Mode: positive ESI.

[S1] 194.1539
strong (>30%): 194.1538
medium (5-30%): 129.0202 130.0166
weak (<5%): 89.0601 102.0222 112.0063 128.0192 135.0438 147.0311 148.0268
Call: Best ion formula, uncertain: C12H20NO+. This spectrum alone may not be enough to confirm it. RT 2203 s.

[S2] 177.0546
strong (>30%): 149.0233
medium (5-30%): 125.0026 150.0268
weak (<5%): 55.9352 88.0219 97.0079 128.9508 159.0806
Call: Best ion formula, uncertain: C10H9O3+. This spectrum alone may not be enough to confirm it. Estimated probability 0.84. RT 2360 s.
Ranked candidates for C10H10O4 [M+H-H2O]+: Monoethyl phthalate, CCOC(=O)c1ccccc1C(=O)O 26%; other 74%

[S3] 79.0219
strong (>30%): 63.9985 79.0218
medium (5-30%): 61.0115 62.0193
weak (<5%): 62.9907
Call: Fragments: 62.9907 CH3OS+, 61.0115 C2H5S+. Best ion formula, uncertain: C2H7OS+. Estimated probability 0.90. RT 2381 s.
Ranked candidates for C2H6OS [M+H]+: Dimethyl sulfoxide, C[S+](C)[O-] 20%; 2-Mercaptoethanol, OCCS 4%; other 76%

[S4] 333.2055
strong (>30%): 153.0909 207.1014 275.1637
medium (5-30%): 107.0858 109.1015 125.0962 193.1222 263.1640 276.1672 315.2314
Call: Assigned ions: 275.1637 C17H23O3+, 207.1014 C12H15O3+, 153.0909 C9H13O2+, 107.0858 C8H11+. Tentatively Cannabichromanon, CCCCCc1cc(O)c2c(c1)OC(C)(C)C(CCC(C)=O)C2=O or a related isomer (C20H28O4, [M+H]+). Estimated probability 0.52. RT 2337 s.
Ranked candidates for C20H28O4 [M+H]+: Cannabichromanon, CCCCCc1cc(O)c2c(c1)OC(C)(C)C(CCC(C)=O)C2=O 33%; other 67%

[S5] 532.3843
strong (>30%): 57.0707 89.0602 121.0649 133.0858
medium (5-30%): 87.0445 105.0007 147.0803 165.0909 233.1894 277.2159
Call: Assigned ions: 277.2159 C18H29O2+, 165.0909 C10H13O2+, 121.0649 C8H9O+, 57.0707 C4H9+. Likely CC(C)(C)CC(C)(C)c1ccc(OCCOCCOCCOCCOCCOCCOCCO)cc1 (C28H50O8, [M+NH4]+). Class: Benzene and substituted derivatives. Estimated probability 0.77. RT 2140 s.
Ranked candidates for C28H50O8 [M+NH4]+: CC(C)(C)CC(C)(C)c1ccc(OCCOCCOCCOCCOCCOCCOCCO)cc1 77%; other 23%

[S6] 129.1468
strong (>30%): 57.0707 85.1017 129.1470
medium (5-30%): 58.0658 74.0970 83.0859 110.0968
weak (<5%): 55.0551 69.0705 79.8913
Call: No confident match or formula. RT 2264 s.

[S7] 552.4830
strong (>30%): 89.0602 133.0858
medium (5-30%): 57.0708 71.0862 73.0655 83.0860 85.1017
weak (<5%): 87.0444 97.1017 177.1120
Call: Peaks explained: 97.1017 C7H13+, 85.1017 C6H13+, 83.0860 C6H11+, 73.0655 C4H9O+, 71.0862 C5H11+, 57.0708 C4H9+. Tentatively CCCCCCCCCCCCCCCCCCOCCOCCOCCOCCOCCOCCO or a related isomer (C30H62O7, [M+NH4]+). Class: Organooxygen compounds. Estimated probability 0.66. RT 2124 s.
Ranked candidates for C30H62O7 [M+NH4]+: CCCCCCCCCCCCCCCCCCOCCOCCOCCOCCOCCOCCO 66%; other 34%

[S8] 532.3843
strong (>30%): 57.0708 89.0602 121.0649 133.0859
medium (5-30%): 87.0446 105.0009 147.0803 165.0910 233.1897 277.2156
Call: Main product ions: 233.1897 C16H25O+, 165.0910 C10H13O2+, 121.0649 C8H9O+, 57.0708 C4H9+. Likely CC(C)(C)CC(C)(C)c1ccc(OCCOCCOCCOCCOCCOCCOCCO)cc1 (C28H50O8, [M+NH4]+). Estimated probability 0.78. RT 2207 s.
Ranked candidates for C28H50O8 [M+NH4]+: CC(C)(C)CC(C)(C)c1ccc(OCCOCCOCCOCCOCCOCCOCCO)cc1 78%; other 22%

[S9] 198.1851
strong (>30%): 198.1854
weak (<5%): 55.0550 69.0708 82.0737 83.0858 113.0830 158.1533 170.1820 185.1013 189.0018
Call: Ion C12H24NO+, likely [M+H]+ of C12H23NO; structure open. Estimated probability 0.75. RT 2084 s.
Ranked candidates for C12H23NO [M+H]+: Azacyclotridecan-2-one, O=C1CCCCCCCCCCCN1 34%; other 66%

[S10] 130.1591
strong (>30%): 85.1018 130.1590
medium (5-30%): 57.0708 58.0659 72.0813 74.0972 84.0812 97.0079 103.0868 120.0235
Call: Fragment formulas: 85.1018 C6H13+, 74.0972 C4H12N+, 72.0813 C4H10N+, 58.0659 C3H8N+, 57.0708 C4H9+. Best ion formula, uncertain: C8H20N+. Estimated probability 0.78. RT 2379 s.

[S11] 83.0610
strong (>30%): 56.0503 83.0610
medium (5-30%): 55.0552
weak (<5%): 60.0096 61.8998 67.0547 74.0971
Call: Neutral losses: HCN to 56.0503. RT 2260 s.

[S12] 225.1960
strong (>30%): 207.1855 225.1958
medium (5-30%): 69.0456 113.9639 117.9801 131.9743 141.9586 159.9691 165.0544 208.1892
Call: Ion C13H25N2O+, likely [M+H]+ of C13H24N2O; structure open. This scan alone may not settle the call. Estimated probability 0.77. RT 2259 s.
Ranked candidates for C13H24N2O [M+H]+: 1-(1H-imidazol-2-yl)decan-1-ol, CCCCCCCCCC(O)c1ncc[nH]1 22%; 1-(1H-imidazol-2-yl)decan-2-ol, CCCCCCCCC(O)Cc1ncc[nH]1 8%; other 70%

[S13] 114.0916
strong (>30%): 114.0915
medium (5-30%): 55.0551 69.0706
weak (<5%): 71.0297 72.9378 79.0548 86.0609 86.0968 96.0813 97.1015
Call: Main product ions: 79.0548 C6H7+, 69.0706 C5H9+, 55.0551 C4H7+. Likely Caprolactam, OC1=NCCCCC1 or a close isomer (C6H11NO, [M+H]+). Estimated probability 0.72. RT 2361 s.
Ranked candidates for C6H11NO [M+H]+: Caprolactam, OC1=NCCCCC1 42%; Cyclohexanone oxime, ON=C1CCCCC1 7%; other 51%

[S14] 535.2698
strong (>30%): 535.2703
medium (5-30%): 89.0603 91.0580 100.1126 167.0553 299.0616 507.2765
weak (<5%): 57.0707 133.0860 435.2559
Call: Neutral losses: CO to 507.2765. Fragments with one fitting formula: 133.0860 C6H13O3+. Often a marker: 133.0860 (polyethylene glycol unit); isomers are possible. RT 2076 s.

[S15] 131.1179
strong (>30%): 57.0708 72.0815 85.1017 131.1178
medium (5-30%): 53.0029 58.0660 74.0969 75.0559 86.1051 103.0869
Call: Fragments: 72.0815 C4H10N+, 57.0708 C4H9+. Ion C6H15N2O+, likely [M+H]+ of C6H14N2O; structure open. Estimated probability 0.92. RT 2345 s.
Ranked candidates for C6H14N2O [M+H]+: N-butyl-N-ethylnitrous amide, CCCCN(CC)N=O 31%; other 69%

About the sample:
Source given for the study: Water
Run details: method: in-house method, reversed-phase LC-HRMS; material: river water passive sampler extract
